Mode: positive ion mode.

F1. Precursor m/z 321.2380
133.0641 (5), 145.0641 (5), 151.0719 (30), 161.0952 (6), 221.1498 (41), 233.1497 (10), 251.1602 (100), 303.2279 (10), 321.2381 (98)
Ranked ion formulas (unconfirmed): C18H34NaO3+ (84% of fragment height). Neutral losses: H2O to 303.2279. RT = 11.8 min

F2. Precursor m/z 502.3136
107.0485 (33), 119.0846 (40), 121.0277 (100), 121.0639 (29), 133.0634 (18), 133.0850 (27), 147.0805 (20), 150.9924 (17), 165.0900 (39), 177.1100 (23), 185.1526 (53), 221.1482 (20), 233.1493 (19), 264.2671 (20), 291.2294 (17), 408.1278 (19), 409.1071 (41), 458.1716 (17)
Tentative composition C29H44NO6+. This scan alone may not settle the call. Confidence 0.76. RT = 12.3 min.
Peak assignments: m/z 107.0485 C7H7O+; m/z 119.0846 C9H11+; m/z 121.0277 C7H5O2+; m/z 121.0639 C8H9O+; m/z 133.0634 C9H9O+; m/z 147.0805 C10H11O+; m/z 165.0900 C10H13O2+; m/z 185.1526 C11H21O2+; m/z 264.2671 C18H34N+; m/z 291.2294 C19H31O2+

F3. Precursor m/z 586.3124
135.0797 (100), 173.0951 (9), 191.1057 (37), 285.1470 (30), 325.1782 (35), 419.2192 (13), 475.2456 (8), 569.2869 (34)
Tentatively CC(C)(c1ccc(O)cc1)c1ccc(OCC(O)COc2ccc(C(C)(C)c3ccc(OCC4CO4)cc3)cc2)cc1 or a related isomer (C36H40O6, [M+NH4]+). Confidence 0.50. RT = 12.6 min.
Peak assignments: m/z 135.0797 C9H11O+; m/z 173.0951 C12H13O+; m/z 191.1057 C12H15O2+; m/z 285.1470 C18H21O3+; m/z 325.1782 C21H25O3+; m/z 419.2192 C27H31O4+; m/z 475.2456 C30H35O5+; m/z 569.2869 C36H41O6+
Chance of each structure for C36H40O6 [M+NH4]+: CC(C)(c1ccc(O)cc1)c1ccc(OCC(O)COc2ccc(C(C)(C)c3ccc(OCC4CO4)cc3)cc2)cc1: 22%; CC1(C)c2ccc(cc2)OCC(O)COc2ccc(cc2)C(C)(C)c2ccc(cc2)OCC(O)COc2ccc1cc2: 22%; something else: 56%

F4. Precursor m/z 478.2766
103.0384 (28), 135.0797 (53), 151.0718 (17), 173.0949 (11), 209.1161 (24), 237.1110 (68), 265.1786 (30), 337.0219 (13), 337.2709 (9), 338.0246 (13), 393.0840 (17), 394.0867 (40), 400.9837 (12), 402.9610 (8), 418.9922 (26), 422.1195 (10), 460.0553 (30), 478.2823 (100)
Fragments with one fitting formula: 135.0797 C9H11O+, 103.0384 C4H7O3+. RT = 11.7 min

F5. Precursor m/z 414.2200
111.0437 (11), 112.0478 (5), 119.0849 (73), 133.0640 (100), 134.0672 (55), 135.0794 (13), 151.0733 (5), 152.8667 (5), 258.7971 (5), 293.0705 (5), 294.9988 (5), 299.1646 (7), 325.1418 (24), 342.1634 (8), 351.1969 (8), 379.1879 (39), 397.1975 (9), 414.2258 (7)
Fragments with one fitting formula: 119.0849 C9H11+, 111.0437 C6H7O2+. RT = 12.6 min

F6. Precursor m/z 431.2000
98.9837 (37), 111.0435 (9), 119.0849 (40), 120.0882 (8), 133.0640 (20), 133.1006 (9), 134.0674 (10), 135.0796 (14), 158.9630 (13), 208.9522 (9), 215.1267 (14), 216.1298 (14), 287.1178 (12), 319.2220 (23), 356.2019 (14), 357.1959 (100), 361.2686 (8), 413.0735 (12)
Tentative composition C22H32NaO7+. This scan alone may not settle the call. RT = 11.6 min

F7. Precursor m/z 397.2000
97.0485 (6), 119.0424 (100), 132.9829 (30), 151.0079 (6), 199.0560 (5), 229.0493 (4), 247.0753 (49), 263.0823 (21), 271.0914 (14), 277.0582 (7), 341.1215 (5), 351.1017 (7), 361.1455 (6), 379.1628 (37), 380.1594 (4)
Tentative composition C22H26FN4O2+. This scan alone may not settle the call. Some main peaks are unassigned, so the spectrum may be mixed. RT = 12.4 min

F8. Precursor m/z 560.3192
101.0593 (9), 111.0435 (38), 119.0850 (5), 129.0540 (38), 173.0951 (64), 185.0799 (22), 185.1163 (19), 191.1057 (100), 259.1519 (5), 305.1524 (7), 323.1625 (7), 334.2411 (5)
Likely formula C31H42O8 ([M+NH4]+, ion C31H46NO8+). Confidence 0.72. RT = 12.5 min.
Peak assignments: m/z 101.0593 C5H9O2+; m/z 111.0435 C6H7O2+; m/z 119.0850 C9H11+; m/z 129.0540 C6H9O3+; m/z 173.0951 C12H13O+; m/z 185.0799 C9H13O4+; m/z 185.1163 C10H17O3+; m/z 191.1057 C12H15O2+; m/z 259.1519 C13H23O5+; m/z 305.1524 C21H21O2+; m/z 323.1625 C21H23O3+

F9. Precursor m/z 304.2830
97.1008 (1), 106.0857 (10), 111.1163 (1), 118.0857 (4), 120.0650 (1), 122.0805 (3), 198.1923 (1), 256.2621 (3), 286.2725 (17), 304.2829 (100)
Tentatively N,N-bis(2-hydroxyethyl)tridecan-1-amine oxide, CCCCCCCCCCCCC[N+]([O-])(CCO)CCO or a related isomer (C17H37NO3, [M+H]+). Confidence 0.68. RT = 11.8 min.
Peak assignments: m/z 97.1008 C7H13+; m/z 106.0857 C4H12NO2+; m/z 111.1163 C8H15+; m/z 118.0857 C5H12NO2+; m/z 120.0650 C4H10NO3+; m/z 122.0805 C4H12NO3+; m/z 256.2621 C16H34NO+; m/z 286.2725 C17H36NO2+; m/z 304.2829 precursor
Chance of each structure for C17H37NO3 [M+H]+: N,N-bis(2-hydroxyethyl)tridecan-1-amine oxide, CCCCCCCCCCCCC[N+]([O-])(CCO)CCO: 68%; something else: 32%

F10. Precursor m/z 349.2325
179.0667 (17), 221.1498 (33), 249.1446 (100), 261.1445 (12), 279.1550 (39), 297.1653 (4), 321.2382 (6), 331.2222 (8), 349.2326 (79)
Ranked ion formulas (unconfirmed): C19H34NaO4+ (95% of fragment height). RT = 12.4 min

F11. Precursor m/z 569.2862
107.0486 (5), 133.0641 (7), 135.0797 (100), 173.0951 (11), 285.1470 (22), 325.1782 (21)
Tentatively CC(C)(c1ccc(O)cc1)c1ccc(OCC(O)COc2ccc(C(C)(C)c3ccc(OCC4CO4)cc3)cc2)cc1 or a related isomer (C36H40O6, [M+H]+). Confidence 0.51. RT = 12.7 min.
Peak assignments: m/z 107.0486 C7H7O+; m/z 133.0641 C9H9O+; m/z 135.0797 C9H11O+; m/z 173.0951 C12H13O+; m/z 285.1470 C18H21O3+; m/z 325.1782 C21H25O3+
Chance of each structure for C36H40O6 [M+H]+: CC1(C)c2ccc(cc2)OCC(O)COc2ccc(cc2)C(C)(C)c2ccc(cc2)OCC(O)COc2ccc1cc2: 30%; CC(C)(c1ccc(O)cc1)c1ccc(OCC(O)COc2ccc(C(C)(C)c3ccc(OCC4CO4)cc3)cc2)cc1: 25%; something else: 45%

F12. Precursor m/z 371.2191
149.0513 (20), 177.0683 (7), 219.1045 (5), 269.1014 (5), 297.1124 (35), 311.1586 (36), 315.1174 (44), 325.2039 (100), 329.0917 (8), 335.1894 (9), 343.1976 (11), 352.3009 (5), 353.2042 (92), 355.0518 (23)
Tentative composition C23H31O4+. Some main peaks are unassigned, so the spectrum may be mixed. RT = 12.7 min

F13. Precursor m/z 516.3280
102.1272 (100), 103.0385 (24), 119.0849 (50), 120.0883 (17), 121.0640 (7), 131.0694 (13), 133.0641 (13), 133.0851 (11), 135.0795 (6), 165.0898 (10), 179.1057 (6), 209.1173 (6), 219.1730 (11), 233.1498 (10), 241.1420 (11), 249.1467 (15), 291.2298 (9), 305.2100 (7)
Fragments with one fitting formula: 135.0795 C9H11O+, 133.0851 C6H13O3+, 131.0694 C6H11O3+, 121.0640 C8H9O+, 119.0849 C9H11+, 103.0385 C4H7O3+, 102.1272 C6H16N+. RT = 11.8 min

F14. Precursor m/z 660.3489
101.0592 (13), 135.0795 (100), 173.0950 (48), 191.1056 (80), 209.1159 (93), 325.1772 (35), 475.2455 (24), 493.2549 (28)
[M+NH4]+ of C39H46O8, probably CC(C)(c1ccc(OCC(O)CO)cc1)c1ccc(OCC(O)COc2ccc(C(C)(C)c3ccc(OCC4CO4)cc3)cc2)cc1. Class: Benzene and substituted derivatives. Confidence 0.77. RT = 11.6 min.
Peak assignments: m/z 101.0592 C5H9O2+; m/z 135.0795 C9H11O+; m/z 173.0950 C12H13O+; m/z 191.1056 C12H15O2+ (piece *C(C)(C)c1ccc(OCC2CO2)cc1); m/z 209.1159 C12H17O3+ (piece *C(C)(C)c1ccc(OCC(O)CO)cc1); m/z 325.1772 C21H25O3+; m/z 475.2455 C30H35O5+; m/z 493.2549 C30H37O6+
Chance of each structure for C39H46O8 [M+NH4]+: CC(C)(c1ccc(OCC(O)CO)cc1)c1ccc(OCC(O)COc2ccc(C(C)(C)c3ccc(OCC4CO4)cc3)cc2)cc1: 77%; something else: 23%

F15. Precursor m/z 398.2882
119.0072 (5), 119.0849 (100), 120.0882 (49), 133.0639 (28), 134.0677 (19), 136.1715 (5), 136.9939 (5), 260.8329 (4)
Tentative composition C22H40NO5+. This scan alone may not settle the call. Confidence 0.78. RT = 12.1 min.
Peak assignments: m/z 119.0849 C9H11+; m/z 133.0639 C9H9O+

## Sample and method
Organism: Homo sapiens
Acquired on: LTQ Orbitrap Velos
Preparation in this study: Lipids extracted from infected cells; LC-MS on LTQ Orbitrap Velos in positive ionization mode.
Run details: dose: MOI 5; method: lipidomics, positive ionization, LTQ Orbitrap Velos; time: 12 h post-infection; material: cells; treatment: icSARS-CoV infection; strain: 2B4
Study: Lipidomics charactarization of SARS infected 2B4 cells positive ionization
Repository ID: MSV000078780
